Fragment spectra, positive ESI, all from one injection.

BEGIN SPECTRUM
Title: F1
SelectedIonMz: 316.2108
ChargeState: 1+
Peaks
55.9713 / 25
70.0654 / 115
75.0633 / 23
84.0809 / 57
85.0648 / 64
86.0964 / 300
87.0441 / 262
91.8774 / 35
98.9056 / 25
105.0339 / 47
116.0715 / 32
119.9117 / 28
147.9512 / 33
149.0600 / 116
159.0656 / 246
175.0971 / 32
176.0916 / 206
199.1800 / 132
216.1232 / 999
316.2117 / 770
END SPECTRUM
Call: Ion C16H30NO5+, likely [M+H]+ of C16H29NO5; structure open. This scan alone may not settle the call. tR 67 s.
Chance of each structure for C16H29NO5 [M+H]+: COC(=O)CCC(=O)OCCN1C(C)(C)CC(O)CC1(C)C (0.44) | C=C(CC(=O)OC)OOCCN1C(C)(C)CC(O)CC1(C)C (0.05) | COC(=O)CCC(=O)OCCN1C(C)(C)CCC(O)C1(C)C (0.03) | none of these (0.48)
Peak assignments: 316.2117: precursor | 216.1232: C10H18NO4+ | 176.0916: C7H14NO4+ | 159.0656: C7H11O4+ | 149.0600: C9H9O2+ | 105.0339: C7H5O+ | 87.0441: C4H7O2+ | 86.0964: C5H12N+ | 85.0648: C5H9O+ | 84.0809: C5H10N+ | 70.0654: C4H8N+

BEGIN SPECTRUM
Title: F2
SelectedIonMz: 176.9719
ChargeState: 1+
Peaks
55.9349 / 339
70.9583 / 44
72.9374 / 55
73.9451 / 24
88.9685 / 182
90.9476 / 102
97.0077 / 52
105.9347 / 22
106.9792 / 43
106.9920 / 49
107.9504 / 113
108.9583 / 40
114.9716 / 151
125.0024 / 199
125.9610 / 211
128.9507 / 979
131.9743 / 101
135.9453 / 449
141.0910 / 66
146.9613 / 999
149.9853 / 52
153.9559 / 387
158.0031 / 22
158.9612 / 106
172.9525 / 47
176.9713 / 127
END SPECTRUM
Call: Likely inorganic or metal-containing ion. tR 67 s.

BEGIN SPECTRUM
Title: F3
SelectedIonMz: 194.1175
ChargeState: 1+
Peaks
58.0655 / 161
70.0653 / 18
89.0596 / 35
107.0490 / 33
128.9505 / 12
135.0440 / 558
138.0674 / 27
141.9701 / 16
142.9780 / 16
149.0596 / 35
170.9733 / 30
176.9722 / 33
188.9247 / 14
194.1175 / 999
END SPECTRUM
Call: Tentatively (4-carboxyphenyl)methyl-trimethylazanium, C[N+](C)(C)Cc1ccc(C(=O)O)cc1 (C11H16NO2, [M]+). tR 68 s.
Chance of each structure for C11H16NO2 [M]+: (4-carboxyphenyl)methyl-trimethylazanium, C[N+](C)(C)Cc1ccc(C(=O)O)cc1 (0.56) | (3-carboxyphenyl)methyl-trimethylazanium, C[N+](C)(C)Cc1cccc(C(=O)O)c1 (0.06) | none of these (0.38)
Peak assignments: 194.1175: precursor | 149.0596: C9H9O2+ loss of C2H7N | 135.0440: C8H7O2+ loss of C3H9N | 107.0490: C7H7O+ loss of C4H9NO | 58.0655: C3H8N+

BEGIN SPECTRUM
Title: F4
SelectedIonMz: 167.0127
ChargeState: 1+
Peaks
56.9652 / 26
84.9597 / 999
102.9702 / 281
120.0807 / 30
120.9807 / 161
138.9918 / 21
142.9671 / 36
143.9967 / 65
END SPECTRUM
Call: Likely inorganic or metal-containing ion. tR 69 s.

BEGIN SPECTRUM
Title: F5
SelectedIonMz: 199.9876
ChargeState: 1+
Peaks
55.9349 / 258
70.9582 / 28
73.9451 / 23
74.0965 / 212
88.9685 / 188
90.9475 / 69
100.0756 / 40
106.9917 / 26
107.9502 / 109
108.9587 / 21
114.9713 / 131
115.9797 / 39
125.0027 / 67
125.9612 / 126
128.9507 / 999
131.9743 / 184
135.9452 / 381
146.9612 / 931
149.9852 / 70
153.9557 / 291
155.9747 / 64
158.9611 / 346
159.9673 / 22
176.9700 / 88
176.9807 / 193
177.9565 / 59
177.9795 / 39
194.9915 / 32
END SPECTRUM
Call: Likely inorganic or metal-containing ion. tR 70 s.

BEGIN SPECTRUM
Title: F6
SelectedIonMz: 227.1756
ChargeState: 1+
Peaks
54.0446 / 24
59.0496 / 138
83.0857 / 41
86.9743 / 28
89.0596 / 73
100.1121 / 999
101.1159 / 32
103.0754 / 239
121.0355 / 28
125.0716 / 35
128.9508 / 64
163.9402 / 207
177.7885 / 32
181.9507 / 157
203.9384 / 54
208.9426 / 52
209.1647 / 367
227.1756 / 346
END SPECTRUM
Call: Ion C12H23N2O2+, likely [M+H]+ of C12H22N2O2; structure open. tR 70 s.
Chance of each structure for C12H22N2O2 [M+H]+: 1,8-diazacyclotetradecane-2,7-dione, O=C1CCCCC(=O)NCCCCCCN1 (0.39) | none of these (0.61)
Peak assignments: 227.1756: precursor | 209.1647: C12H21N2O+ loss of H2O | 103.0754: C5H11O2+ | 100.1121: C6H14N+ | 83.0857: C6H11+ | 59.0496: C3H7O+

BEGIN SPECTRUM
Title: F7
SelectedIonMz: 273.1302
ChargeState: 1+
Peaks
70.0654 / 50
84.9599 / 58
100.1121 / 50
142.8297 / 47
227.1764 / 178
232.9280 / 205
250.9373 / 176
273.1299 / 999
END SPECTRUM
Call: Low-mass fragments fit 70.0654 C4H8N+. Often a marker: 70.0654 (proline immonium); isomers are possible. tR 70 s.

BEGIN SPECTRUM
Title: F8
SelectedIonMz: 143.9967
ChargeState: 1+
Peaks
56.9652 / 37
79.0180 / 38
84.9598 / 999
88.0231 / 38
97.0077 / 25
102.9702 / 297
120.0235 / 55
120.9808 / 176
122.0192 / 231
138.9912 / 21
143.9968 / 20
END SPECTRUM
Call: Likely inorganic or metal-containing ion. tR 71 s.

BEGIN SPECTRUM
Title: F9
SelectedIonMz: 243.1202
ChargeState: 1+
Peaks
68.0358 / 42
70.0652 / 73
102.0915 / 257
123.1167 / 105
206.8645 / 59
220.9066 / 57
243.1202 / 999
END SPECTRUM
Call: Low-mass fragments fit 102.0915 C5H12NO+, 70.0652 C4H8N+. Often a marker: 70.0652 (proline immonium); isomers are possible. tR 73 s.

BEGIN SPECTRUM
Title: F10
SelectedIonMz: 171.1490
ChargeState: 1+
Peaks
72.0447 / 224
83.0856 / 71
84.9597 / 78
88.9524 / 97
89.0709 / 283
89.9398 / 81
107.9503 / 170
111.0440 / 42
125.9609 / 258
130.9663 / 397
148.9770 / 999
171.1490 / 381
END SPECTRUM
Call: Ion formula probably C9H19N2O+. Some main peaks are unassigned, so the spectrum may be mixed. tR 74 s.

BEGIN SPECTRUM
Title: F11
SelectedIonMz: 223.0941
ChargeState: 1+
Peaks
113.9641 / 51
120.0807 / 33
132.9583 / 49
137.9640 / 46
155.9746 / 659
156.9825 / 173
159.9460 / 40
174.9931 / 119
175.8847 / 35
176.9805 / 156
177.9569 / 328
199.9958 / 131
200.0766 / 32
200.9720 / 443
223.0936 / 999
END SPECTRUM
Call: Ion formula probably C10H16NaO4+. This ion alone may not settle the call. Some main peaks are unassigned, so the spectrum may be mixed. tR 75 s.

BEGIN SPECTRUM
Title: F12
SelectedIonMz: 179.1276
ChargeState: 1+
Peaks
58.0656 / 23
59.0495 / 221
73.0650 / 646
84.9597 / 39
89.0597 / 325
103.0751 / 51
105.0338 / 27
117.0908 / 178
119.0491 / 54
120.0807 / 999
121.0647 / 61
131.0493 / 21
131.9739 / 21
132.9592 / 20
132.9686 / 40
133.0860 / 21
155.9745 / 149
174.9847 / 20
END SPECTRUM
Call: Low-mass fragments fit 120.0807 C8H10N+, 89.0597 C4H9O2+, 73.0650 C4H9O+, 59.0495 C3H7O+. Often a marker: 120.0807 (phenylalanine immonium), 89.0597 (polyethylene glycol unit); isomers are possible. tR 76 s.

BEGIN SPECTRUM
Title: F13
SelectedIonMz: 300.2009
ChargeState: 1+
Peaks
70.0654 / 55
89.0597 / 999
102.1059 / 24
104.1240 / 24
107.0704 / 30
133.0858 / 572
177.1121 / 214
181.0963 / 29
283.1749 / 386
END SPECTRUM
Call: Tentatively Hexaethylene glycol, OCCOCCOCCOCCOCCOCCO (C12H26O7, [M+NH4]+). tR 76 s.
Chance of each structure for C12H26O7 [M+NH4]+: Hexaethylene glycol, OCCOCCOCCOCCOCCOCCO (0.53) | none of these (0.47)
Peak assignments: 283.1749: C12H27O7+ loss of NH3 | 133.0858: C6H13O3+ | 89.0597: C4H9O2+

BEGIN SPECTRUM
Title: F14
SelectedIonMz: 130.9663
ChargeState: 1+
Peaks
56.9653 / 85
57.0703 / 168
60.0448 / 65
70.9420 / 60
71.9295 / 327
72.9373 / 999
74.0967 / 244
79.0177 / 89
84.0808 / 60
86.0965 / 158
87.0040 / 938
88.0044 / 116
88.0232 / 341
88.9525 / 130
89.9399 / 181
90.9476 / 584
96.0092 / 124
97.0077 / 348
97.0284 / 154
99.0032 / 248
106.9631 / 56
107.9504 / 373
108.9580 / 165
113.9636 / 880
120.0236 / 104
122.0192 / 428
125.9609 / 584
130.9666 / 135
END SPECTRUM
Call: Likely iron adduct ion: FeC2H5NO2+. tR 77 s.

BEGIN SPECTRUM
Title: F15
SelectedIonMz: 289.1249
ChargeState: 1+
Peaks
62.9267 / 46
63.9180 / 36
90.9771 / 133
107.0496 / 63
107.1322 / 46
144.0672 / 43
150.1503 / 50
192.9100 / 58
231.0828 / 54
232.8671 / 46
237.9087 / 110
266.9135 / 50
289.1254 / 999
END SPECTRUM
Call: Ion formula C11H22NaO7+; adduct and structure open. This ion alone may not settle the call. tR 77 s.

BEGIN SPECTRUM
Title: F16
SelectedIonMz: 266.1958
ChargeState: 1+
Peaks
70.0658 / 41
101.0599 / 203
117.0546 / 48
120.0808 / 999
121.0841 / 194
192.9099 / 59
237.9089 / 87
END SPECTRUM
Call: Ion formula probably C12H28NO5+. This scan alone may not settle the call. tR 77 s.
Peak assignments: 120.0808: C8H10N+ | 117.0546: C5H9O3+ | 101.0599: C5H9O2+ | 70.0658: C4H8N+

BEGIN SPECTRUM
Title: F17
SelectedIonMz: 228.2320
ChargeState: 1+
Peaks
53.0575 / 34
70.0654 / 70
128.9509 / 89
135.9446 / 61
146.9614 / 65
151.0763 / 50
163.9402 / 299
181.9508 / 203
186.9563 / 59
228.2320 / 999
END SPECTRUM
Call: Likely inorganic or metal-containing ion. tR 78 s.

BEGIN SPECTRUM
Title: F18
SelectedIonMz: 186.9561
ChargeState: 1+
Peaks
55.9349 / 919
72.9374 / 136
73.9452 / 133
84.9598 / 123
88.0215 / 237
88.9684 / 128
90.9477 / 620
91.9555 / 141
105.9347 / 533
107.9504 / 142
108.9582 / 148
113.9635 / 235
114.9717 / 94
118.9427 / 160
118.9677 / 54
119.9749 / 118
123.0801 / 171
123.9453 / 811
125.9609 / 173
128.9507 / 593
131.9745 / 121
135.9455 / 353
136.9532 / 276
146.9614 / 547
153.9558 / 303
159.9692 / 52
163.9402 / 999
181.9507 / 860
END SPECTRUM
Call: Likely inorganic or metal-containing ion. tR 78 s.

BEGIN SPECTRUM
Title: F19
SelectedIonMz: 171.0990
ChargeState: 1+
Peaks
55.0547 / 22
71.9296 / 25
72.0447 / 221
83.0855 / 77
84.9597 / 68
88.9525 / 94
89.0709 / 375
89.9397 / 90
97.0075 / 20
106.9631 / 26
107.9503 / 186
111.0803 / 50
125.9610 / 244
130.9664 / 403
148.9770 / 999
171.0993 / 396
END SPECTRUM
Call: Ion formula C7H16NaO3+; adduct and structure open. This ion alone may not settle the call. Some main peaks are unassigned, so the spectrum may be mixed. tR 78 s.

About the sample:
Source: Homo sapiens
Instrument: Q Exactive
Preparation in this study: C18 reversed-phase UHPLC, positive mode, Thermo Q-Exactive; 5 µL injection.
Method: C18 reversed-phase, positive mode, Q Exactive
Time: 10:00
Data set: SEED - - part 1 Jan 2018
